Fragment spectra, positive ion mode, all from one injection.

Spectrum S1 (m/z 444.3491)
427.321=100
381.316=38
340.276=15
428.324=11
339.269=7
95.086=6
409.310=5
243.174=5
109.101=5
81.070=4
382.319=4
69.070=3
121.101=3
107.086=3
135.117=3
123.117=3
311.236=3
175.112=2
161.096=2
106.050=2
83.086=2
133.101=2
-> Neutral losses: NH3 to 427.321. Formula candidates: C28H46NO3+ (90% of fragment height). Under C28H46NO3+: peaks explained: 427.321 C28H43O3+, 409.310 C28H41O2+, 381.316 C27H41O+, 339.269 C24H35O+, 243.174 C17H23O+, 109.101 C8H13+, 95.086 C7H11+, 81.070 C6H9+. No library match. Retention time: 5.7 min.

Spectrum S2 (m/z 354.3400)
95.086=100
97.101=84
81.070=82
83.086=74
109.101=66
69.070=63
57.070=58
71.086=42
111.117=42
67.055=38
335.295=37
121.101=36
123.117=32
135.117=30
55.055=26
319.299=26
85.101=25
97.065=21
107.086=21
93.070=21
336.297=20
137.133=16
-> By mass alone: 137.133 C10H17+, 135.117 C10H15+, 123.117 C9H15+, 111.117 C8H15+, 109.101 C8H13+, 107.086 C8H11+, 97.101 C7H13+, 95.086 C7H11+, 93.070 C7H9+, 85.101 C6H13+, 83.086 C6H11+, 81.070 C6H9+, 71.086 C5H11+, 69.070 C5H9+, 67.055 C5H7+, 57.070 C4H9+, 55.055 C4H7+. No confident formula. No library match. Retention time: 5.7 min.

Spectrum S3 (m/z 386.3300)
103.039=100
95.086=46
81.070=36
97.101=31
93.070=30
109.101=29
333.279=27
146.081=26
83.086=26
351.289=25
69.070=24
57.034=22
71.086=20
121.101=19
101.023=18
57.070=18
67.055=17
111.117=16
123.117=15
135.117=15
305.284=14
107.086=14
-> By mass alone: 146.081 C6H12NO3+, 135.117 C10H15+, 123.117 C9H15+, 111.117 C8H15+, 109.101 C8H13+, 107.086 C8H11+, 103.039 C4H7O3+, 101.023 C4H5O3+, 97.101 C7H13+, 95.086 C7H11+, 93.070 C7H9+, 83.086 C6H11+, 81.070 C6H9+, 71.086 C5H11+, 69.070 C5H9+, 67.055 C5H7+, 57.070 C4H9+, 57.034 C3H5O+. No confident formula. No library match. Retention time: 5.6 min.

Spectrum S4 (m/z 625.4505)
95.086=100 = C7H11+
137.133=95 = C10H17+
81.070=91 = C6H9+
109.101=83 = C8H13+
229.159=82 = C16H21O+
107.086=76 = C8H11+
121.101=65
93.070=63 = C7H9+
215.144=53 = C15H19O+
437.342=49
149.096=48 = C10H13O+
135.117=47 = C10H15+
119.086=42 = C9H11+
69.070=42 = C5H9+
293.175=41 = C17H25O4+
183.102=41 = C10H15O3+
241.159=41 = C17H21O+
105.070=38 = C8H9+
155.143=37 = C10H19O+
123.117=36 = C9H15+
147.117=35 = C11H15+
135.081=35 = C9H11O+
-> Ion formula probably C32H65O11+. Another ion of the same compound would help confirm this. Retention time: 5.6 min.

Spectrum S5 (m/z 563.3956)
383.331=100 = C27H43O+ (loss of C6H12O6)
81.070=16 = C6H9+
384.335=12
401.342=5 = C27H45O2+ (loss of C6H10O5)
95.086=5 = C7H11+
109.101=3
157.102=3
107.049=3
106.050=3
107.086=3
135.117=2
93.070=2
57.070=2
121.101=2
83.086=2
71.086=2
85.029=2
159.117=2
97.101=2
67.055=2
163.148=2
69.070=2
-> Ion formula probably C33H55O7+. Retention time: 5.5 min.

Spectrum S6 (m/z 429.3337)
429.337=100 = C28H45O3+ precursor
95.086=18 = C7H11+
81.070=17 = C6H9+
289.215=15 = C19H29O2+ (loss of C9H16O)
109.101=13 = C8H13+
69.070=11 = C5H9+
83.086=10 = C6H11+
107.086=10 = C8H11+
57.070=10 = C4H9+
121.101=10
133.101=9
71.086=9 = C5H11+
97.101=9 = C7H13+
135.117=8 = C10H15+
123.117=7 = C9H15+
93.070=7 = C7H9+
411.327=7 = C28H43O2+ (loss of H2O)
147.117=6 = C11H15+
119.086=6 = C9H11+
85.101=5 = C6H13+
145.101=5 = C11H13+
149.133=5 = C11H17+
-> Ion formula probably C28H45O3+. A better scan would help confirm this. Retention time: 5.6 min.

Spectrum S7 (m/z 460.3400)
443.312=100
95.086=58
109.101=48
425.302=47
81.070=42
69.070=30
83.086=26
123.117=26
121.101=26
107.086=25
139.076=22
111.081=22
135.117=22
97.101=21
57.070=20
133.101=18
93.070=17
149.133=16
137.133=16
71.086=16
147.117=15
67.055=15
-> Neutral losses: H2O + NH3 to 425.302. Formula candidates: C23H46N3O6+ (100% of fragment height). Under C23H46N3O6+: fragments: 443.312 C23H43N2O6+, 425.302 C23H41N2O5+, 149.133 C11H17+, 147.117 C11H15+, 139.076 C8H11O2+, 137.133 C10H17+, 135.117 C10H15+, 123.117 C9H15+, 111.081 C7H11O+, 109.101 C8H13+, 107.086 C8H11+, 97.101 C7H13+, 95.086 C7H11+, 93.070 C7H9+, 83.086 C6H11+, 81.070 C6H9+, 71.086 C5H11+, 69.070 C5H9+, 67.055 C5H7+, 57.070 C4H9+. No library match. Retention time: 5.6 min.

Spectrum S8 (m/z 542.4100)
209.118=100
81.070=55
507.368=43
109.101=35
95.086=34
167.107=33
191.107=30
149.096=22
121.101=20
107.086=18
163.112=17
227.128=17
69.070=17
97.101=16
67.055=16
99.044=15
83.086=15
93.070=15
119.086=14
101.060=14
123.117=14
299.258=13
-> By mass alone: 123.117 C9H15+, 119.086 C9H11+, 109.101 C8H13+, 107.086 C8H11+, 97.101 C7H13+, 95.086 C7H11+, 93.070 C7H9+, 83.086 C6H11+, 81.070 C6H9+, 69.070 C5H9+, 67.055 C5H7+. No confident formula. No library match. Retention time: 5.6 min.

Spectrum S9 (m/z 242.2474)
242.248=100 = C15H32NO+ precursor
57.070=41 = C4H9+ (loss of C11H23NO)
71.086=31 = C5H11+ (loss of C10H21NO)
85.101=20 = C6H13+ (loss of C9H19NO)
88.076=11 = C4H10NO+ (loss of C11H22)
102.091=7 = C5H12NO+ (loss of C10H20)
69.070=3 = C5H9+ (loss of C10H23NO)
74.060=2 = C3H8NO+ (loss of C12H24)
116.107=2 = C6H14NO+ (loss of C9H18)
83.086=2 = C6H11+ (loss of C9H21NO)
97.101=2
95.086=1
55.055=1
81.070=1
97.065=1
130.123=1
99.117=1
135.117=1
93.070=1
121.101=1
58.074=1
111.117=1
-> Ion C15H32NO+, likely [M+H]+ of C15H31NO; structure open. Retention time: 5.5 min.

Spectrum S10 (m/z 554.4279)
73.029=100 = C3H5O2+
89.060=94 = C4H9O2+
133.086=58
57.070=44 = C4H9+
71.086=42 = C5H11+
85.101=26 = C6H13+
327.201=21 = C14H31O8+
81.070=19 = C6H9+
177.112=17 = C8H17O4+
95.086=16 = C7H11+
99.044=11 = C5H7O2+
209.117=11 = C12H17O3+
87.044=11 = C4H7O2+
69.070=10 = C5H9+
83.086=10 = C6H11+
121.101=9
109.101=9 = C8H13+
93.070=9 = C7H9+
97.101=9 = C7H13+
107.086=8 = C8H11+
135.117=8 = C10H15+
554.433=7 = C28H60NO9+ precursor
-> Ion C28H60NO9+, likely [M+NH4]+ of C28H56O9; structure open. A better scan would help confirm this. Retention time: 5.7 min.
Ranked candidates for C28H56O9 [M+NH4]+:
  CCCCCCCCCCCCCC(=O)OCCOCCOCCOCCOCCOCCOCCO (21%)
  something else (79%)

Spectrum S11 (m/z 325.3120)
81.070=100 = C6H9+
95.086=74 = C7H11+
57.070=63 = C4H9+
71.086=52 = C5H11+
69.070=43 = C5H9+
83.086=43 = C6H11+
245.227=39 = C18H29+ (loss of C3H12O2)
97.101=39 = C7H13+
109.101=38 = C8H13+
121.101=35
85.101=34 = C6H13+
135.117=29 = C10H15+ (loss of C11H26O2)
107.086=24 = C8H11+
149.133=23 = C11H17+ (loss of C10H24O2)
123.117=21 = C9H15+
67.055=19 = C5H7+
97.065=19 = C6H9O+
88.076=19
93.070=17 = C7H9+
111.117=17 = C8H15+
55.055=15 = C4H7+
307.300=15 = C21H39O+ (loss of H2O)
-> Likely the lipid FA 21:1 (C21H40O2, [M+H]+). Retention time: 5.7 min.

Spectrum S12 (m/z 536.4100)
104.107=100 = C5H14NO+
184.074=13 = C5H15NO4P+
86.097=11 = C5H12N+
536.409=11 = C28H59NO6P+ precursor
125.000=6 = C2H6O4P+
60.081=4
105.110=2
95.086=1
83.086=1
69.070=1
81.070=1
97.101=1
-> Likely the lipid LPC O-20:1 (C28H58NO6P, [M+H]+). Retention time: 5.5 min.

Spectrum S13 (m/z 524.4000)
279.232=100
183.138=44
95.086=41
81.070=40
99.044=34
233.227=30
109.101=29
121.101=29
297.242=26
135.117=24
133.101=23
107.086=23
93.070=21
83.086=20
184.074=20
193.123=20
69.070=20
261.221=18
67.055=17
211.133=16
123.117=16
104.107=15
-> By mass alone: 135.117 C10H15+, 123.117 C9H15+, 109.101 C8H13+, 107.086 C8H11+, 104.107 C5H14NO+, 95.086 C7H11+, 93.070 C7H9+, 83.086 C6H11+, 81.070 C6H9+, 69.070 C5H9+, 67.055 C5H7+. Commonly read as 104.107 (choline), though other structures fit. No confident formula. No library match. Retention time: 5.6 min.

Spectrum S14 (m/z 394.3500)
89.060=100
195.123=84 = C8H19O5+ (loss of C13H29N)
57.070=53 = C4H9+
71.086=49 = C5H11+
133.086=48
81.070=45 = C6H9+
95.086=38 = C7H11+
85.101=33 = C6H13+
83.086=30 = C6H11+
109.101=27 = C8H13+
69.070=23 = C5H9+
121.101=20
159.117=18 = C12H15+
133.101=17
157.101=17
97.101=17 = C7H13+
93.070=16 = C7H9+
107.086=16 = C8H11+
67.055=15 = C5H7+
145.101=15 = C11H13+
147.117=14 = C11H15+
135.117=13 = C10H15+
-> Ion C21H48NO5+, likely [M+NH4]+ of C21H44O5; structure open. A better scan would help confirm this. Retention time: 5.6 min.
Ranked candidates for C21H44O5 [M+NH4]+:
  2-[2-[2-(2-tridecoxyethoxy)ethoxy]ethoxy]ethanol, CCCCCCCCCCCCCOCCOCCOCCOCCO (10%)
  2-[2-[2-(2-tridecan-7-yloxyethoxy)ethoxy]ethoxy]ethanol, CCCCCCC(CCCCCC)OCCOCCOCCOCCO (5%)
  CCCCCCCCCCCC(C)OCCOCCOCCOCCO (in silico) (4%)
  something else (81%)

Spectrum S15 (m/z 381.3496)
381.353=100 = C28H45+ precursor
81.070=97 = C6H9+
95.086=80 = C7H11+
145.101=70 = C11H13+
159.117=61 = C12H15+
109.101=50 = C8H13+
133.101=48
147.117=40 = C11H15+
97.101=35 = C7H13+
83.086=35 = C6H11+
57.070=32 = C4H9+
69.070=31 = C5H9+
71.086=30 = C5H11+
363.327=30
67.055=29 = C5H7+
107.086=28 = C8H11+
121.101=24
105.070=24 = C8H9+
123.117=23 = C9H15+
93.070=22 = C7H9+
173.133=21 = C13H17+
135.117=21 = C10H15+
-> Ion C28H45+, likely [M+H-2H2O]+ of C28H48O2; structure open. Retention time: 5.6 min.

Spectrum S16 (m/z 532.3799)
139.076=100 = C8H11O2+
313.273=68 = C19H37O3+
167.071=60 = C9H11O3+
497.347=44 = C28H49O7+ (loss of H2O + NH3)
241.107=40 = C12H17O5+
57.070=17 = C4H9+
71.086=16 = C5H11+
95.086=16 = C7H11+
93.070=14 = C7H9+
111.081=14 = C7H11O+
81.070=13 = C6H9+
259.118=12 = C12H19O6+
83.086=12 = C6H11+
109.101=11 = C8H13+
121.065=10 = C8H9O+
85.101=9 = C6H13+
185.081=8 = C9H13O4+
97.101=8 = C7H13+
321.240=8
479.336=7 = C28H47O6+ (loss of 2 H2O + NH3)
69.070=7 = C5H9+
233.116=7
-> Ion formula probably C28H54NO8+. Retention time: 5.7 min.

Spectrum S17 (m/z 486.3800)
327.289=100 = C20H39O3+ (loss of C7H13NO3)
97.101=83 = C7H13+
95.086=70 = C7H11+
451.342=65 = C27H47O5+ (loss of H2O + NH3)
69.070=63 = C5H9+
83.086=62 = C6H11+
81.070=61 = C6H9+
109.101=50 = C8H13+
111.117=41 = C8H15+
291.268=39 = C20H35O+ (loss of C7H17NO5)
125.060=39 = C7H9O2+
57.070=37 = C4H9+
97.065=36 = C6H9O+
123.117=29 = C9H15+
121.101=28
135.117=26 = C10H15+
71.086=25 = C5H11+
469.332=24
107.086=20 = C8H11+
67.055=19 = C5H7+
309.279=19 = C20H37O2+ (loss of C7H15NO4)
55.055=18 = C4H7+
-> Ion formula probably C27H52NO6+. Retention time: 5.6 min.

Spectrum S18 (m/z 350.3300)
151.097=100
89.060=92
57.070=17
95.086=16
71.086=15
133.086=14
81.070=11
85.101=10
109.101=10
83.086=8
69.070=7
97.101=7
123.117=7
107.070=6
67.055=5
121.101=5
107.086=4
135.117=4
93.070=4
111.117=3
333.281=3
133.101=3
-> By mass alone: 123.117 C9H15+, 109.101 C8H13+, 107.070 C4H11O3+, 97.101 C7H13+, 95.086 C7H11+, 89.060 C4H9O2+, 85.101 C6H13+, 83.086 C6H11+, 81.070 C6H9+, 71.086 C5H11+, 69.070 C5H9+, 67.055 C5H7+, 57.070 C4H9+. Commonly read as 89.060 (polyethylene glycol unit), though other structures fit. No confident formula. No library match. Retention time: 5.6 min.

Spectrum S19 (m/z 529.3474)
95.086=100 = C7H11+
529.351=91 = C30H50NaO6+ precursor
191.180=91 = C14H23+
81.070=71 = C6H9+
121.101=60
109.101=59 = C8H13+
135.117=49 = C10H15+
189.164=47 = C14H21+
89.060=45
57.070=44 = C4H9+
69.070=36 = C5H9+
83.086=35 = C6H11+
107.086=35 = C8H11+
133.101=35
451.321=34
99.044=32 = C5H7O2+
93.070=30 = C7H9+
97.101=29 = C7H13+
159.117=28 = C12H15+
119.085=28 = C9H11+
67.055=28 = C5H7+
147.117=27 = C11H15+
-> Ion C30H50NaO6+, likely [M+Na]+ of C30H50O6; structure open. Retention time: 5.6 min.

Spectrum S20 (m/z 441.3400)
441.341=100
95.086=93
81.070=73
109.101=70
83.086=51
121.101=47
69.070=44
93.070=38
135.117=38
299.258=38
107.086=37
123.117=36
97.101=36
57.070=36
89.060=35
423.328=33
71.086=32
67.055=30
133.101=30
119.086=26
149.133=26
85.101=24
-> Neutral losses: H2O to 423.328. By mass alone: 149.133 C11H17+, 135.117 C10H15+, 123.117 C9H15+, 119.086 C9H11+, 109.101 C8H13+, 107.086 C8H11+, 97.101 C7H13+, 95.086 C7H11+, 93.070 C7H9+, 89.060 C4H9O2+, 85.101 C6H13+, 83.086 C6H11+, 81.070 C6H9+, 71.086 C5H11+, 69.070 C5H9+, 67.055 C5H7+, 57.070 C4H9+. Commonly read as 89.060 (polyethylene glycol unit), though other structures fit. No confident formula. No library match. Retention time: 5.6 min.

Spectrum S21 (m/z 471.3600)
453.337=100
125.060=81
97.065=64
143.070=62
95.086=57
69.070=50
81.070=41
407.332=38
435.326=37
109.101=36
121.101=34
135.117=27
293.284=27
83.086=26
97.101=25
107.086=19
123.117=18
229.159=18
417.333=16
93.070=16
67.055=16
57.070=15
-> By mass alone: 135.117 C10H15+, 123.117 C9H15+, 109.101 C8H13+, 107.086 C8H11+, 97.101 C7H13+, 95.086 C7H11+, 93.070 C7H9+, 83.086 C6H11+, 81.070 C6H9+, 69.070 C5H9+, 67.055 C5H7+, 57.070 C4H9+. No confident formula. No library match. Retention time: 5.6 min.

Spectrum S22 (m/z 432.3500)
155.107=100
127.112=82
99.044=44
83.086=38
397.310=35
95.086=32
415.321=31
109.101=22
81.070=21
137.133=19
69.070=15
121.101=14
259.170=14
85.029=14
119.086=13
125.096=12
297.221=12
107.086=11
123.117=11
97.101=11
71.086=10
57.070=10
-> Formula candidates: C24H50NO3S+ (81% of fragment height). Under C24H50NO3S+: fragment formulas: 155.107 C9H15O2+, 137.133 C10H17+, 127.112 C8H15O+, 123.117 C9H15+, 119.086 C9H11+, 109.101 C8H13+, 107.086 C8H11+, 99.044 C5H7O2+, 97.101 C7H13+, 95.086 C7H11+, 85.029 C4H5O2+, 83.086 C6H11+, 81.070 C6H9+, 71.086 C5H11+, 69.070 C5H9+, 57.070 C4H9+. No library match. Retention time: 5.6 min.

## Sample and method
Species: Homo sapiens
Mass spectrometer: Q Exactive
Clinical group: healthy
Material: oral cavity
Extract: ethanol-water (9:1)
Method: C18 positive ESI, Q Exactive
Title: Amerindians UrbanizationGradient
